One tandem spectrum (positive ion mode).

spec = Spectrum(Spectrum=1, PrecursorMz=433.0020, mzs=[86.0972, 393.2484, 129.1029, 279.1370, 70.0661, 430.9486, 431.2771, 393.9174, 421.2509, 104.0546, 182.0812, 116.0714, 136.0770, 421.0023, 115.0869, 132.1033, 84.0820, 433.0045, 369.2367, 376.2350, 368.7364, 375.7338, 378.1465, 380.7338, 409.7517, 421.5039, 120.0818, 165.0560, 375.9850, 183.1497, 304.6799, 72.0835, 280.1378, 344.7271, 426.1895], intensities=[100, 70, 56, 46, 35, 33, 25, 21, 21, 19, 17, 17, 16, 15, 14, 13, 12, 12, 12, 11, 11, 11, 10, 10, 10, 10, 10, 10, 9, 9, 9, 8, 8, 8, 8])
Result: Fragments with one fitting formula: 136.0770 C8H10NO+, 132.1033 C6H14NO2+, 120.0818 C8H10N+, 116.0714 C5H10NO2+, 115.0869 C5H11N2O+, 86.0972 C5H12N+, 84.0820 C5H10N+, 70.0661 C4H8N+. No formula scored well. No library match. tR 249 s.

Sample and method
Sample origin: Fusarium domesticum
Mass spectrometer: impact
Treatment: monoculture (no partner)
Medium: cheese curd agar
Strain: 554A
Study: Fungi IKproject pooledbiologicalreplicates MS2
